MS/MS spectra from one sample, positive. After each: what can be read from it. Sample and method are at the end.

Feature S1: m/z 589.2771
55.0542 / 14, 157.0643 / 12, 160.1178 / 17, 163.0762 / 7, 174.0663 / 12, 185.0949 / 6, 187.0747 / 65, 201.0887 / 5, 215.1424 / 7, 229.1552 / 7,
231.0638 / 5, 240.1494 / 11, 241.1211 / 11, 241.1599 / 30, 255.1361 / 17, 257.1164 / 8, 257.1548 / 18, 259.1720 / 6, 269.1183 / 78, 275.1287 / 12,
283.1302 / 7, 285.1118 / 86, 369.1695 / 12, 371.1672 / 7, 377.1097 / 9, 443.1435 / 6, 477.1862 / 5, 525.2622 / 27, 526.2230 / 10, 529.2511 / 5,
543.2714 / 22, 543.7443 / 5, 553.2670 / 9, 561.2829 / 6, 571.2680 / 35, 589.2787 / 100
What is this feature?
Best ion formula, uncertain: C35H41O8+. (p = 0.80). RT 9.7 min.
Peak assignments: 55.0542 C4H7+; 157.0643 C11H9O+; 163.0762 C10H11O2+; 187.0747 C12H11O2+; 215.1424 C15H19O+; 241.1599 C17H21O+; 257.1164 C16H17O3+; 257.1548 C17H21O2+; 269.1183 C17H17O3+; 275.1287 C16H19O4+; 285.1118 C17H17O4+; 369.1695 C22H25O5+; 525.2622 C34H37O5+ loss of CH2O2 + H2O; 561.2829 C34H41O7+ loss of CO; 571.2680 C35H39O7+ loss of H2O; 589.2787 precursor

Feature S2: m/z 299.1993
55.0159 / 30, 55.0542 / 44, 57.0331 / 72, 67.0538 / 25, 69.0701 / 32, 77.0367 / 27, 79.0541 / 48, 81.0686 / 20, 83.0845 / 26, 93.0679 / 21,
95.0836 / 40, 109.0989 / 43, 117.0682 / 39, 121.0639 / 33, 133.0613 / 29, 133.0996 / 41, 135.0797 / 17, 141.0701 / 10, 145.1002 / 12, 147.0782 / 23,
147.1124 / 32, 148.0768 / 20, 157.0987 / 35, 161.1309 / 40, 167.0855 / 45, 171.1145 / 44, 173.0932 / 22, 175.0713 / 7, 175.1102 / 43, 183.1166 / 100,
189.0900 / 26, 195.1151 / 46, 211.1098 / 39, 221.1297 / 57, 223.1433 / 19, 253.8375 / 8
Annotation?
Ion formula C20H27O2+; adduct and structure open. RT 9.6 min.

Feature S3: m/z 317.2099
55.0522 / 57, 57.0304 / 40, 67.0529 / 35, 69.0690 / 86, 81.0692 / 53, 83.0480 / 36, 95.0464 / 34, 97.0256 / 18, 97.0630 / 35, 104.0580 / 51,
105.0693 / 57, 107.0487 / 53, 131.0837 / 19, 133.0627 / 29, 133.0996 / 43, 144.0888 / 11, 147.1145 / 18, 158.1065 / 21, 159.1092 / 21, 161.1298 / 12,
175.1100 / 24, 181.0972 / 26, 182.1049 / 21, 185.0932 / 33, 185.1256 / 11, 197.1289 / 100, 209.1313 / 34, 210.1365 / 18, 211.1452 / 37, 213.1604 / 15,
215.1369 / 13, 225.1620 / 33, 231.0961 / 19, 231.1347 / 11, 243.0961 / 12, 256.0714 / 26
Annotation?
Ion formula C20H29O3+; adduct and structure open. Much of the strong signal is not assigned to this ion. RT 9.6 min.

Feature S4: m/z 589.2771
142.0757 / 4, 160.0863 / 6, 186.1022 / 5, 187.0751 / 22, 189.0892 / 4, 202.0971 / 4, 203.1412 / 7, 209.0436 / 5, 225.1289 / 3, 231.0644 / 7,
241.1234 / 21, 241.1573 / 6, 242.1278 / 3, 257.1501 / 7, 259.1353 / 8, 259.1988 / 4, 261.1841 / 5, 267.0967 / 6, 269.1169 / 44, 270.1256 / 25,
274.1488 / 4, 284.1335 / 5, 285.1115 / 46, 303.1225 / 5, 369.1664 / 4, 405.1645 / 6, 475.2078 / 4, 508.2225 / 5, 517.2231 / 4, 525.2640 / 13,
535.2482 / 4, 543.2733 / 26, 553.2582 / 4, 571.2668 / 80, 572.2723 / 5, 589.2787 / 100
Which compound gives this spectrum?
Best ion formula, uncertain: C35H41O8+. (p = 0.84). RT 9.6 min.
Peak assignments: 187.0751 C12H11O2+; 209.0436 C10H9O5+; 231.0644 C13H11O4+; 241.1234 C16H17O2+; 261.1841 C17H25O2+; 269.1169 C17H17O3+; 270.1256 C17H18O3+•; 285.1115 C17H17O4+; 303.1225 C17H19O5+; 517.2231 C31H33O7+ loss of C4H8O; 525.2640 C34H37O5+ loss of CH2O2 + H2O; 535.2482 C35H35O5+ loss of 3 H2O; 543.2733 C34H39O6+ loss of CH2O2; 553.2582 C35H37O6+ loss of 2 H2O; 571.2668 C35H39O7+ loss of H2O; 589.2787 precursor

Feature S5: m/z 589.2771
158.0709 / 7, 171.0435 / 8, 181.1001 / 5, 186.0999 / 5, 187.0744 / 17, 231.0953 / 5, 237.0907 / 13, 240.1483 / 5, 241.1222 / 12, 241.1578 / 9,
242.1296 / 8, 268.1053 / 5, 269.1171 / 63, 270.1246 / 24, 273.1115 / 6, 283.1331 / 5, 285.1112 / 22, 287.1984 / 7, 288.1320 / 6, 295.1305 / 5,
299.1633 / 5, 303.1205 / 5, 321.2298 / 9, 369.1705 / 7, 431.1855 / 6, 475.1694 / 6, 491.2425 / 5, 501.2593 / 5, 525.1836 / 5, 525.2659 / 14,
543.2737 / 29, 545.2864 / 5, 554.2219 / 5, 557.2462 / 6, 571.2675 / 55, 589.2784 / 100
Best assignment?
Best ion formula, uncertain: C35H41O8+. (p = 0.88). RT 9.6 min.
Peak assignments: 171.0435 C11H7O2+; 237.0907 C16H13O2+; 241.1222 C16H17O2+; 241.1578 C17H21O+; 242.1296 C16H18O2+•; 269.1171 C17H17O3+; 270.1246 C17H18O3+•; 273.1115 C16H17O4+; 283.1331 C18H19O3+; 285.1112 C17H17O4+; 299.1633 C19H23O3+; 369.1705 C22H25O5+; 431.1855 C27H27O5+ loss of C8H14O3; 491.2425 C30H35O6+ loss of C5H6O2; 525.2659 C34H37O5+ loss of CH2O2 + H2O; 543.2737 C34H39O6+ loss of CH2O2; 571.2675 C35H39O7+ loss of H2O; 589.2784 precursor
Candidates for C35H40O8 [M+H]+, with the chance of each: CC(=O)C1=C(O)C2(O)C(=O)C3=C(O)c4c(O)ccc(-c5ccc(CC6CCCC6)o5)c4CC3(C)CC2(C)C(C(C)C)C1=O (0.10); CCOc1ccc(-c2ccc(O)c3c2CC2(C)CC4(C)C(C(C)C)C(=O)C(C(C)=O)=C(O)C4(O)C(=O)C2=C3O)cc1CC (0.03); COc1ccc(-c2cc(C(C)C)c3c(c2O)C(O)=C2C(=O)C4(O)C(O)=C(C(C)=O)C(=O)C(C(C)C)C4(C)CC2(C)C3)cc1 (0.03); not listed (0.84)

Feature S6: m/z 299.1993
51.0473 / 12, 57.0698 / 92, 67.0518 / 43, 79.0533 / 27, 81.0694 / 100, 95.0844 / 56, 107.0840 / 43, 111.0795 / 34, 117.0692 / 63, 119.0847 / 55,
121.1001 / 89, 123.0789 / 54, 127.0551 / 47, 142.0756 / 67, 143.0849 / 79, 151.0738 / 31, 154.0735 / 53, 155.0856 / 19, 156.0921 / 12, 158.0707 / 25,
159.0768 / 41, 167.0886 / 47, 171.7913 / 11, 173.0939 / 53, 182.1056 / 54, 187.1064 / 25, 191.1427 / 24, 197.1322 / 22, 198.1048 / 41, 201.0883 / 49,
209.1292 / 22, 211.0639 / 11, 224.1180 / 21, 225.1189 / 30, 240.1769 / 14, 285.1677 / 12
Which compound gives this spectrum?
Ion formula C20H27O2+; adduct and structure open. RT 9.6 min.

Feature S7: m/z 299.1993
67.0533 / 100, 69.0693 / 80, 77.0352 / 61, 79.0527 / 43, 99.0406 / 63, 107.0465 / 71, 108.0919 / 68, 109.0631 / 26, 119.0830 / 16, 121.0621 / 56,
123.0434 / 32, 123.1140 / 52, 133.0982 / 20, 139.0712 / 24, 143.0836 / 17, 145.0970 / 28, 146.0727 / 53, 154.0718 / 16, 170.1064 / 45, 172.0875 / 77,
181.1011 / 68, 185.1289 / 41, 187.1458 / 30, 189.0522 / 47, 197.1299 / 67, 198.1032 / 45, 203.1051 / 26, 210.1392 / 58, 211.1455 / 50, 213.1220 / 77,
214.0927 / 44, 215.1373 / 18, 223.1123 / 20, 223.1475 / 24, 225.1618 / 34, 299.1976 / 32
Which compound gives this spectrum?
Best ion formula, uncertain: C20H27O2+. Much of the strong signal is not assigned to this ion. RT 9.6 min.

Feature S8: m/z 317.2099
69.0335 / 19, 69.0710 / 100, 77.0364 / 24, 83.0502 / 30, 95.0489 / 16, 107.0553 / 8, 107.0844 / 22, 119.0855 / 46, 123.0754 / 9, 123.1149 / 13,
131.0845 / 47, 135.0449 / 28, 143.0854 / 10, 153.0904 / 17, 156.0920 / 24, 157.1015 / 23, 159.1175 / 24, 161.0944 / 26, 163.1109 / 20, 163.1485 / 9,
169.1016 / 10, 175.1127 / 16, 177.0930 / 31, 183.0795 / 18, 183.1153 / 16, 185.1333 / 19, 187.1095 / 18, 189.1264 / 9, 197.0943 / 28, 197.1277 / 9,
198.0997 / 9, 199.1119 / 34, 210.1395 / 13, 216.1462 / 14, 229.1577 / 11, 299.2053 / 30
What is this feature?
Likely formula C20H28O3 ([M+H]+, ion C20H29O3+). RT 9.6 min.

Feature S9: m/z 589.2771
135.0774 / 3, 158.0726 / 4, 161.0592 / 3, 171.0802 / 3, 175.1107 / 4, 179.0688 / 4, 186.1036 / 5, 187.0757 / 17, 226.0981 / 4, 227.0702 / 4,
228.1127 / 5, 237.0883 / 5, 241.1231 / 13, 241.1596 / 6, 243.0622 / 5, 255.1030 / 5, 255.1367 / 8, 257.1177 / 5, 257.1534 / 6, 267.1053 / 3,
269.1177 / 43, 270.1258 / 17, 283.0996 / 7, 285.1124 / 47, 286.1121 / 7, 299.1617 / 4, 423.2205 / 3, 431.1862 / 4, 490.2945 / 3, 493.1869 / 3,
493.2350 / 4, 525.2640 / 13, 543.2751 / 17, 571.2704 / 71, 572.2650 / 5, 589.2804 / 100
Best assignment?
Best ion formula, uncertain: C35H41O8+. (p = 0.86). RT 9.6 min.
Peak assignments: 161.0592 C10H9O2+; 171.0802 C12H11O+; 187.0757 C12H11O2+; 227.0702 C14H11O3+; 241.1231 C16H17O2+; 241.1596 C17H21O+; 257.1177 C16H17O3+; 257.1534 C17H21O2+; 269.1177 C17H17O3+; 270.1258 C17H18O3+•; 285.1124 C17H17O4+; 431.1862 C27H27O5+ loss of C8H14O3; 493.1869 C28H29O8+ loss of C7H12; 525.2640 C34H37O5+ loss of CH2O2 + H2O; 543.2751 C34H39O6+ loss of CH2O2; 571.2704 C35H39O7+ loss of H2O; 589.2804 precursor
Candidates for C35H40O8 [M+H]+, with the chance of each: CC(=O)C1=C(O)C2(O)C(=O)C3=C(O)c4c(O)ccc(-c5ccc(CC6CCCC6)o5)c4CC3(C)CC2(C)C(C(C)C)C1=O (0.13); CC1Cc2cc3c(c(O)c2C(C)O1)C(O)=C(CC1=C(O)c2c(cc4c(c2O)C(C)OC(C)C4)C(C)(C)C1=O)C(=O)C3(C)C (0.04); not listed (0.83)

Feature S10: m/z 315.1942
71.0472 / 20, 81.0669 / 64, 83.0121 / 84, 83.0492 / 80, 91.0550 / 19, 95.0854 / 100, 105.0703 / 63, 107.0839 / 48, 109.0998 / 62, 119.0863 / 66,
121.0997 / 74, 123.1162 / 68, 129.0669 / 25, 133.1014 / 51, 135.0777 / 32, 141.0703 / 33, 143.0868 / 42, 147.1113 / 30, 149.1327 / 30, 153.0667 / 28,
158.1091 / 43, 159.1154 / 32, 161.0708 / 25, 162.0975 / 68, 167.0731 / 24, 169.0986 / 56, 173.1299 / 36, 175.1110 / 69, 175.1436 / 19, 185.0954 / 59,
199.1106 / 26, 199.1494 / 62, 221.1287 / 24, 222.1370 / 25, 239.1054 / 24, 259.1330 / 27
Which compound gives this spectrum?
Ion formula C20H27O3+; adduct and structure open. RT 9.6 min.

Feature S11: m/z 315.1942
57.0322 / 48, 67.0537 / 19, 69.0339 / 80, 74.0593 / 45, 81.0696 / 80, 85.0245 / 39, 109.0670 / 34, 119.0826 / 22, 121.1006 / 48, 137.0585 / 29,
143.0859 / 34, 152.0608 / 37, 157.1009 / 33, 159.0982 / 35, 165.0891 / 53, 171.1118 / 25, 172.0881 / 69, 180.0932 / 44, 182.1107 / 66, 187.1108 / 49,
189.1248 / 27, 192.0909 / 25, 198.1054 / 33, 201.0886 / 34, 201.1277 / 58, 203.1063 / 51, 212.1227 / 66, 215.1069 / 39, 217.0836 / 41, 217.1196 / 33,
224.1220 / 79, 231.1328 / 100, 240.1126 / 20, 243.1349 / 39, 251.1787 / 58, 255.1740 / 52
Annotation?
Ion formula C20H27O3+; adduct and structure open. RT 9.6 min.

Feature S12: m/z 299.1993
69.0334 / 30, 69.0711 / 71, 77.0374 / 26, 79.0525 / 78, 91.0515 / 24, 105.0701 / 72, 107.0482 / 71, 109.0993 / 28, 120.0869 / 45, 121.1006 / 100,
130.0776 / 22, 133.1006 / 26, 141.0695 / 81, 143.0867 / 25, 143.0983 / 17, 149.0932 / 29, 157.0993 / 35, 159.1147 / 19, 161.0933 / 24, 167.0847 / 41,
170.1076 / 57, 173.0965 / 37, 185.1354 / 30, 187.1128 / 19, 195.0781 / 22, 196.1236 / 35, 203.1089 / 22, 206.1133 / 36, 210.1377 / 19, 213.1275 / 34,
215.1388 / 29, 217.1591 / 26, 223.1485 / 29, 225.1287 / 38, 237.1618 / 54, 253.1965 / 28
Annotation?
Ion formula C20H27O2+; adduct and structure open. RT 9.7 min.

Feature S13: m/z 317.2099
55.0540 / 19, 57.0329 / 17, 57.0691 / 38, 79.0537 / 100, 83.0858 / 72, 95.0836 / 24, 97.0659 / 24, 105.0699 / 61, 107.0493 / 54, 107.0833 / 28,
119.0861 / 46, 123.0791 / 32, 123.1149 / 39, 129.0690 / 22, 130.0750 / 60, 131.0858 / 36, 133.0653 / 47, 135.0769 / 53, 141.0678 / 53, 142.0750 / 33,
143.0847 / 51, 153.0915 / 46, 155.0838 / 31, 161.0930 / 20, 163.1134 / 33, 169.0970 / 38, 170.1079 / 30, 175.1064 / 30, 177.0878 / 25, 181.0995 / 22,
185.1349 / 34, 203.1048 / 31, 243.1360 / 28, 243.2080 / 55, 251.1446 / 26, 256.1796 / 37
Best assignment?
Ion formula C20H29O3+; adduct and structure open. RT 9.6 min.

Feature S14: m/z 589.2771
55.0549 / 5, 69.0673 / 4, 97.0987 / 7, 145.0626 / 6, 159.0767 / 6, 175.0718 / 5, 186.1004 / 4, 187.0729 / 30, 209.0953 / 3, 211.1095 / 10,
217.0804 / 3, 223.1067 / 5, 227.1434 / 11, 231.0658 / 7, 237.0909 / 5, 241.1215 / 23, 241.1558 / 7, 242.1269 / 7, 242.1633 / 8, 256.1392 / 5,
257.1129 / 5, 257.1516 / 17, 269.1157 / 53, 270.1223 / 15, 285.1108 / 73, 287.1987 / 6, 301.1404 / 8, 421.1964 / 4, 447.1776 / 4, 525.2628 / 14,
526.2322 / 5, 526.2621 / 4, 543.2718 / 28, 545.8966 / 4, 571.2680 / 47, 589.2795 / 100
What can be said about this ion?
Best ion formula, uncertain: C35H41O8+. This scan alone may not settle the call. RT 9.6 min.

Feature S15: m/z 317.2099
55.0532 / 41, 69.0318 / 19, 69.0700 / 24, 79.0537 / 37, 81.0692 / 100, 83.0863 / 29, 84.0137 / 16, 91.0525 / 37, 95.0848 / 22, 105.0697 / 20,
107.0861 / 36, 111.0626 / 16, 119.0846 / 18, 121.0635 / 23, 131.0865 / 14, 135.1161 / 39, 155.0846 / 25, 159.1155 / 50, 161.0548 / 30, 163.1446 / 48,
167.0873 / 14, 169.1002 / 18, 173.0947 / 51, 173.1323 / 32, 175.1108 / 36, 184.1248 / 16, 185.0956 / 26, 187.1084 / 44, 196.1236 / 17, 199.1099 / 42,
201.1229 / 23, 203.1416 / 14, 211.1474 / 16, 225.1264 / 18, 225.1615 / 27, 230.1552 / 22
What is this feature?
Likely formula C20H28O3 ([M+H]+, ion C20H29O3+). RT 9.6 min.

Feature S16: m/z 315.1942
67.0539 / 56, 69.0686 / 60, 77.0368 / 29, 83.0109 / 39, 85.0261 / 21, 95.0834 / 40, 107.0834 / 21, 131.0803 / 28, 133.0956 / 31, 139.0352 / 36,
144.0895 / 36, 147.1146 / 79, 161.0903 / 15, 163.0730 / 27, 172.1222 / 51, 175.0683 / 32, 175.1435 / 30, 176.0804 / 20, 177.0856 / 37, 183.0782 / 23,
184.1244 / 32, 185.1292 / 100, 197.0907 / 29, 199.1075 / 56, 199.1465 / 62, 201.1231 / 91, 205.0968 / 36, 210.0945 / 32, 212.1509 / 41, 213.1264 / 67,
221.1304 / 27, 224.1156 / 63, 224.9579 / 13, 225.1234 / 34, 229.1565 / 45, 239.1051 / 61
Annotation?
Best ion formula, uncertain: C20H27O3+. Much of the strong signal is not assigned to this ion. RT 9.6 min.

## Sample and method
Organism or sample type: Sandwithia guyanensis
Mass spectrometer: 6520 Quadrupole Time-of-Flight LC/MS
Preparation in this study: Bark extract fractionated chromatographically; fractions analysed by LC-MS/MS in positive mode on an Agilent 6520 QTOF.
Sample metadata: material: bark; fraction: F14
Project: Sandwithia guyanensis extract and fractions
Tags: Sandwithia, Euphorbiaceae
